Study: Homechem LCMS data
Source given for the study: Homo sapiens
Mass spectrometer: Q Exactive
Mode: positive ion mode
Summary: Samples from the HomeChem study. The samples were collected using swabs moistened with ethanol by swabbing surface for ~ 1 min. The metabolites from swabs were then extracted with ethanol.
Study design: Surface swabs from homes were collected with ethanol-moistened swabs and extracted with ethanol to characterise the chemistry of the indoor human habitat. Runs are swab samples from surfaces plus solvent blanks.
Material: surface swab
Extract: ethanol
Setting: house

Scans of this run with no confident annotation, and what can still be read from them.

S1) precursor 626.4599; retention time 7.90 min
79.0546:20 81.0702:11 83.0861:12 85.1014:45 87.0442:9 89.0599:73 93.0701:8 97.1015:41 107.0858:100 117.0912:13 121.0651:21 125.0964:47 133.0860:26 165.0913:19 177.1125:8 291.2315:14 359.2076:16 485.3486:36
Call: Fragments with one fitting formula: 133.0860 C6H13O3+, 125.0964 C8H13O+, 121.0651 C8H9O+, 117.0912 C6H13O2+, 107.0858 C8H11+, 97.1015 C7H13+, 93.0701 C7H9+, 89.0599 C4H9O2+, 87.0442 C4H7O2+, 85.1014 C6H13+, 83.0861 C6H11+, 81.0702 C6H9+, 79.0546 C6H7+.

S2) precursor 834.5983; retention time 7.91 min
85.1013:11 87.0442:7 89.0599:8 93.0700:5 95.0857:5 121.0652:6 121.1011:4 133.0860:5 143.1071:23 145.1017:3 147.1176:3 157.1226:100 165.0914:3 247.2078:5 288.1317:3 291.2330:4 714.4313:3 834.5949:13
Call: Fragments with one fitting formula: 157.1226 C9H17O2+, 143.1071 C8H15O2+, 121.0652 C8H9O+, 93.0700 C7H9+, 89.0599 C4H9O2+, 87.0442 C4H7O2+, 85.1013 C6H13+.

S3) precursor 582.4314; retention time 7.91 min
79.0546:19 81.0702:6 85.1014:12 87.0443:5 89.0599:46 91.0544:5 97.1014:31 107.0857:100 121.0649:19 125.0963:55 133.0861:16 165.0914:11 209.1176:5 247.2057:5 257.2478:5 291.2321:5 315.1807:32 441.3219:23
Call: Fragments with one fitting formula: 133.0861 C6H13O3+, 125.0963 C8H13O+, 121.0649 C8H9O+, 107.0857 C8H11+, 97.1014 C7H13+, 89.0599 C4H9O2+, 85.1014 C6H13+, 81.0702 C6H9+, 79.0546 C6H7+.

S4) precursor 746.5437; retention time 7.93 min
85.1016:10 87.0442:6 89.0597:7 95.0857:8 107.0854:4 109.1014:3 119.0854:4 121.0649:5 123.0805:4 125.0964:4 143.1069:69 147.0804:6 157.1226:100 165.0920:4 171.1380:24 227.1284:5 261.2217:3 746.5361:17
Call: Formula candidates: C40H76NO11+ 0.66. If C40H76NO11+: peaks explained: 227.1284 C12H19O4+, 171.1380 C10H19O2+, 157.1226 C9H17O2+, 147.0804 C10H11O+, 143.1069 C8H15O2+, 125.0964 C8H13O+, 121.0649 C8H9O+, 95.0857 C7H11+, 87.0442 C4H7O2+, 85.1016 C6H13+.

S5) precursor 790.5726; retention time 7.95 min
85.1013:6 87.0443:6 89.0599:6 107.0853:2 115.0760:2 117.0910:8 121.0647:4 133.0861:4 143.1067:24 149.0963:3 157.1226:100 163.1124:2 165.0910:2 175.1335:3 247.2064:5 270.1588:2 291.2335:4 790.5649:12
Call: Fragments with one fitting formula: 157.1226 C9H17O2+, 143.1067 C8H15O2+, 117.0910 C6H13O2+, 89.0599 C4H9O2+, 87.0443 C4H7O2+, 85.1013 C6H13+.

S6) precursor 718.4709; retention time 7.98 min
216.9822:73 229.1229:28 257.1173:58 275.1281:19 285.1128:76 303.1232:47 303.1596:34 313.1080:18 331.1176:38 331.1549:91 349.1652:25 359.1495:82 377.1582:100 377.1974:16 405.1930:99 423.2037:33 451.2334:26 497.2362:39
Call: Unassigned.

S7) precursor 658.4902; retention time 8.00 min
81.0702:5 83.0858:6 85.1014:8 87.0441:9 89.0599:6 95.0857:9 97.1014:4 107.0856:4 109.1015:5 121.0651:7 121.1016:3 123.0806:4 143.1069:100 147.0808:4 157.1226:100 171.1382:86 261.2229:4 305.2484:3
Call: Ion C36H68NO9+, likely [M+NH4]+ of C36H64O9; structure open. A better scan would help confirm this. Confidence 0.77.
Peak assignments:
- 171.1382 C10H19O2+
- 157.1226 C9H17O2+
- 147.0808 C10H11O+
- 143.1069 C8H15O2+
- 121.0651 C8H9O+
- 109.1015 C8H13+
- 95.0857 C7H11+
- 87.0441 C4H7O2+
- 85.1014 C6H13+
- 83.0858 C6H11+
- 81.0702 C6H9+

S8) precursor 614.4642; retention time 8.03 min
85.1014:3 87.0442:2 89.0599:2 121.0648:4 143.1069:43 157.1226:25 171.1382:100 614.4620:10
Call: [M+NH4]+ of C34H60O8; a weak lead is CCCCCCCCCc1ccc(OCCOCCOCCOCCOCCOCCOC(=O)CCCCCC)cc1 or something close to it. Confidence 0.52.
Candidates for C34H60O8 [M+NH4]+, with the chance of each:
- CCCCCCCCCc1ccc(OCCOCCOCCOCCOCCOCCOC(=O)CCCCCC)cc1, p=0.35
- CCCCCCCCc1ccc(OCCOCCOCCOCCOCCOCCOC(=O)CCCCCCC)cc1, p=0.10
- not listed, p=0.55
Peak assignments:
- 614.4620 precursor
- 171.1382 C10H19O2+
- 157.1226 C9H17O2+
- 143.1069 C8H15O2+

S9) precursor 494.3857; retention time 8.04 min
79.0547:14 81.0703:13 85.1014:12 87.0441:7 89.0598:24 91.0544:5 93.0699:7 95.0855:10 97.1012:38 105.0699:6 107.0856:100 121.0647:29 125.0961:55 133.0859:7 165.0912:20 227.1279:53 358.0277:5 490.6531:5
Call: Formula candidates: C29H52NO5+ 0.87. If C29H52NO5+: fragments: 227.1279 C12H19O4+, 165.0912 C10H13O2+, 125.0961 C8H13O+, 121.0647 C8H9O+, 107.0856 C8H11+, 105.0699 C8H9+, 97.1012 C7H13+, 95.0855 C7H11+, 93.0699 C7H9+, 91.0544 C7H7+, 87.0441 C4H7O2+, 85.1014 C6H13+, 81.0703 C6H9+, 79.0547 C6H7+.

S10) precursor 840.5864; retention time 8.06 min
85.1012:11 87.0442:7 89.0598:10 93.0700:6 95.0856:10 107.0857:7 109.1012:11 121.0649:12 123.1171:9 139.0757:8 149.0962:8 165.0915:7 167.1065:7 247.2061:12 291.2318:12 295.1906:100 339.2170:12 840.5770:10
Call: Fragments with one fitting formula: 149.0962 C10H13O+, 123.1171 C9H15+, 121.0649 C8H9O+, 109.1012 C8H13+, 107.0857 C8H11+, 95.0856 C7H11+, 93.0700 C7H9+, 89.0598 C4H9O2+, 87.0442 C4H7O2+, 85.1012 C6H13+.

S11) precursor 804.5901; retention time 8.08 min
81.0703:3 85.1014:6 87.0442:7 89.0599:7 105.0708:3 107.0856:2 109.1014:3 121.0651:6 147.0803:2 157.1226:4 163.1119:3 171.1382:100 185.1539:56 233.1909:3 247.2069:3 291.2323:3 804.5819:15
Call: Fragments with one fitting formula: 171.1382 C10H19O2+, 121.0651 C8H9O+, 89.0599 C4H9O2+, 87.0442 C4H7O2+, 85.1014 C6H13+.

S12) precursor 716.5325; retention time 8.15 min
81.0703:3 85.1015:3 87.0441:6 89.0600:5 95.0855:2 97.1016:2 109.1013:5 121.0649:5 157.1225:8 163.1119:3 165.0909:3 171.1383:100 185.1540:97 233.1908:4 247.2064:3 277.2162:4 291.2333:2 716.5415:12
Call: Formula candidates: C39H74NO10+ 0.78. If C39H74NO10+: main product ions: 233.1908 C16H25O+, 185.1540 C11H21O2+, 171.1383 C10H19O2+, 157.1225 C9H17O2+, 121.0649 C8H9O+, 109.1013 C8H13+, 87.0441 C4H7O2+.

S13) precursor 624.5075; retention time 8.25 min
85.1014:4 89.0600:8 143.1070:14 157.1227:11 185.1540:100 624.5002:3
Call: Likely CCCCCCCCCCOCCOCCOCCOCCOCCOCCOCCOC(=O)CCCCCCCC or a close isomer (C33H66O9, [M+NH4]+). Likely class: Fatty Acyls. Confidence 0.71.
Candidates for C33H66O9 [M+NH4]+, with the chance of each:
- CCCCCCCCCCOCCOCCOCCOCCOCCOCCOCCOC(=O)CCCCCCCC, p=0.71
- not listed, p=0.29
Peak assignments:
- 624.5002 precursor
- 185.1540 C11H21O2+
- 157.1227 C9H17O2+
- 143.1070 C8H15O2+

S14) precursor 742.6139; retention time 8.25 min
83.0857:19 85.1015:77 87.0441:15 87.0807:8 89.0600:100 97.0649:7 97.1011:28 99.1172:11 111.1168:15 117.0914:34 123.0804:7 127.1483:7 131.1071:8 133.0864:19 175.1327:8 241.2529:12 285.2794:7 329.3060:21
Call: Fragments with one fitting formula: 133.0864 C6H13O3+, 131.1071 C7H15O2+, 127.1483 C9H19+, 117.0914 C6H13O2+, 111.1168 C8H15+, 99.1172 C7H15+, 97.1011 C7H13+, 97.0649 C6H9O+, 89.0600 C4H9O2+, 87.0807 C5H11O+, 87.0441 C4H7O2+, 85.1015 C6H13+, 83.0857 C6H11+.

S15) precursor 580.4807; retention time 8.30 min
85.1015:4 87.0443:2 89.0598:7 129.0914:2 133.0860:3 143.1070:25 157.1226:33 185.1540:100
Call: Fragments with one fitting formula: 157.1226 C9H17O2+, 143.1070 C8H15O2+, 89.0598 C4H9O2+. Formula candidates: C31H66NO8+ 0.44.

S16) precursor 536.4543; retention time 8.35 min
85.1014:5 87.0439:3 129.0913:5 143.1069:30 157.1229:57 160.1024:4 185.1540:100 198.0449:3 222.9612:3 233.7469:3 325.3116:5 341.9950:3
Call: Fragments with one fitting formula: 157.1229 C9H17O2+, 143.1069 C8H15O2+, 129.0913 C7H13O2+, 85.1014 C6H13+. Formula candidates: C29H62NO7+ 0.41.

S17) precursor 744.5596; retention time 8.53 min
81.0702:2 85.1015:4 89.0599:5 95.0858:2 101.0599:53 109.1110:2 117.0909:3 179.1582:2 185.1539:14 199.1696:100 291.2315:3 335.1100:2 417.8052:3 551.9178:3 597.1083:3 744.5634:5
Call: Fragments with one fitting formula: 101.0599 C5H9O2+, 89.0599 C4H9O2+. Formula candidates: C39H79NNaO10+ 0.10.
